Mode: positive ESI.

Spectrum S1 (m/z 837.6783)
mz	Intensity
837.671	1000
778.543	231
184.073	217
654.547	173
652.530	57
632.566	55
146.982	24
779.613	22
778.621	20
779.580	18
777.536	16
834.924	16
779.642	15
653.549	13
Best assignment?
Ion formula probably C49H94N2O6P+. Estimated probability 0.79. Retention 7.4 min.
Peak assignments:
184.073 C5H15NO4P+
652.530 C38H73N2O4P+•
779.613 C45H84N2O6P+
779.642 C46H88N2O5P+

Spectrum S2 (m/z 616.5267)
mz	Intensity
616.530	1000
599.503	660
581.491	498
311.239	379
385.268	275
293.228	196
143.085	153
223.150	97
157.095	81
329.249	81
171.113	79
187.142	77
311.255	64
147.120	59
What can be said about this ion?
Ion formula probably C39H70NO4+. Estimated probability 0.80. Retention 7.5 min.
Peak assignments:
143.085 C11H11+
223.150 C17H19+
293.228 C22H29+
311.239 C22H31O+
329.249 C22H33O2+
581.491 C39H65O3+
599.503 C39H67O4+
616.530 C39H70NO4+ (precursor)

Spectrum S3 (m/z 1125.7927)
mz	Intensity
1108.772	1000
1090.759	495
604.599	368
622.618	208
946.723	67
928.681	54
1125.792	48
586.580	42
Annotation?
C58H113N2O18+; most likely C58H109NO18 as [M+NH4]+. No structure assigned. Estimated probability 0.94. Retention 7.5 min.
Chance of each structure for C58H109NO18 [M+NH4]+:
CCCCCCCCCCCCCC=CC(O)C(COC1OC(CO)C(OC2OC(CO)C(OC3OC(CO)C(O)C(O)C3O)C(O)C2O)C(O)C1O)NC(=O)CCCCCCCCCCCCCCCCCCCCC 7%
iGb3Cer d18:0/22:1, CCCCCCCCC=CCCCCCCCCCCCC(=O)NC(COC1OC(CO)C(OC2OC(CO)C(O)C(OC3OC(CO)C(O)C(O)C3O)C2O)C(O)C1O)C(O)CCCCCCCCCCCCCCC 6%
CCCCCCCCCCCCCC=CC(O)C(COC1OC(COC2OC(CO)C(OC3OC(CO)C(O)C(O)C3O)C(O)C2O)C(O)C(O)C1O)NC(=O)CCCCCCCCCCCCCCCCCCCCC 3%
something else 84%
Peak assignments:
622.618 C40H80NO3+
946.723 C52H100NO13+
1090.759 C58H108NO17+
1108.772 C58H110NO18+
1125.792 C58H113N2O18+ (precursor)

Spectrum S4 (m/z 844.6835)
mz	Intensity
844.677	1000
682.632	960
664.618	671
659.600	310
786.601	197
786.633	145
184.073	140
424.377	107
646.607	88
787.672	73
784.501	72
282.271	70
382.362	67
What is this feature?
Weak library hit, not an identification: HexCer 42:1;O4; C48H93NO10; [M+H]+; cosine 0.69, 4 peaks. Formula: undetermined. Mass differences fit C6H10O5 to 682.632. Retention 7.7 min.

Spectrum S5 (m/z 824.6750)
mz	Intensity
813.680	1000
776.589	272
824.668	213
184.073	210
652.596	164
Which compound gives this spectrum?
Ion formula probably C49H92NO8+. The selected precursor is its M+2 isotope peak. Retention 7.9 min.

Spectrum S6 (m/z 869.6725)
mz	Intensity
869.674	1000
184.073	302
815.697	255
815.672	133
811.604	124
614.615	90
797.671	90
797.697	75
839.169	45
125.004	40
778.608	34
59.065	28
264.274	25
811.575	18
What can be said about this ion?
Ion formula probably C49H94N2O8P+. Estimated probability 0.53. Retention 8.2 min.
Peak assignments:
184.073 C5H15NO4P+
811.604 C45H84N2O8P+
815.672 C46H92N2O7P+
869.674 C49H94N2O8P+ (precursor)

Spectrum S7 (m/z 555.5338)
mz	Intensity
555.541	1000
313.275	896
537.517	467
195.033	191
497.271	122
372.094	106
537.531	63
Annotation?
Ion formula probably C35H71O4+. Estimated probability 0.82. Retention 8.5 min.
Peak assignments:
313.275 C19H37O3+
555.541 C35H71O4+ (precursor)

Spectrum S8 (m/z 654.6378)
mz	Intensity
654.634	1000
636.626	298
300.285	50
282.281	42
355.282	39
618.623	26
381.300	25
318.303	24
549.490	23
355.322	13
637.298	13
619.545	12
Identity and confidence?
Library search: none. Tentative formulas, best first: C41H84NO4+ (score 0.95, explains 46%). Top candidate: [M+H]+ of C41H83NO4. If C41H84NO4+: assigned ions: 636.626 C41H82NO3+, 618.623 C41H80NO2+, 355.322 C22H43O3+, 318.303 C18H40NO3+, 282.281 C18H36NO+. Retention 8.5 min.

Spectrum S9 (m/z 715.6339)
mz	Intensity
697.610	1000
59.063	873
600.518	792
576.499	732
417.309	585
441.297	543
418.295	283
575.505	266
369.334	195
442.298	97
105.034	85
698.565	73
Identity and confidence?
Ion formula probably C45H83N2O4+. Another ion of the same compound would help confirm this. Retention 8.6 min.

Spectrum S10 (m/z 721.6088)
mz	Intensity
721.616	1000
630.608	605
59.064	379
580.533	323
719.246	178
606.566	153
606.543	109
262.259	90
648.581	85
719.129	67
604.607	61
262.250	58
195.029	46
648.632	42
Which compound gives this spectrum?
Ion formula probably C43H81N2O6+. Another ion of the same compound would help confirm this. Estimated probability 0.52. Retention 8.6 min.
Peak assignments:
195.029 C9H7O5+
580.533 C36H70NO4+
604.607 C40H78NO2+
606.543 C38H72NO4+
606.566 C42H72NO+
648.581 C40H76N2O4+•
721.616 C43H81N2O6+ (precursor)

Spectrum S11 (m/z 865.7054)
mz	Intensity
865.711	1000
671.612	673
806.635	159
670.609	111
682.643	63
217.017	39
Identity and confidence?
Probably SM 44:1;O2, C49H99N2O6P, as [M+Na]+. Another ion of the same compound would help confirm this. Estimated probability 0.83. Retention 8.7 min.

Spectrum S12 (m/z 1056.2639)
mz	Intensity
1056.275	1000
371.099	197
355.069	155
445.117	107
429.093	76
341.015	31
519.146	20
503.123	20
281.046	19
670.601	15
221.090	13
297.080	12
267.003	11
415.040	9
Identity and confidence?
Reads as siloxane background ion. Estimated probability 0.95. Retention 8.7 min.

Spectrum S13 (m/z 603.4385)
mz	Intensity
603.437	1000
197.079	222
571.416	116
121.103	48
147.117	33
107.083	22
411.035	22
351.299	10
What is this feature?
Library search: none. Formula: undetermined. Mass differences fit CH4O to 571.416. Small ions: 121.103 C9H13+. Retention 8.9 min.

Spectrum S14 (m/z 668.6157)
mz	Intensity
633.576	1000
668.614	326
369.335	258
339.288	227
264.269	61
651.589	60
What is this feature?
The ion is C41H82NO5+. Retention 9.0 min.

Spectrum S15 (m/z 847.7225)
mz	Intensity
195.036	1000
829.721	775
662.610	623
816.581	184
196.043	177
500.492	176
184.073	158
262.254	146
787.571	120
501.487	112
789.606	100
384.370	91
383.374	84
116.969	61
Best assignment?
A weak lead: PC O-40:1, C48H96NO7P, [M+NH4]+. Estimated probability 0.52. Retention 9.1 min.
Peak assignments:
184.073 C5H15NO4P+
262.254 C18H32N+
501.487 C31H65O4+
829.721 C48H98N2O6P+

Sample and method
Organism: Mus musculus
Genotype: db/db diabetic
Material: Kidney
Health: diabetic
Method: positive ion mode
Data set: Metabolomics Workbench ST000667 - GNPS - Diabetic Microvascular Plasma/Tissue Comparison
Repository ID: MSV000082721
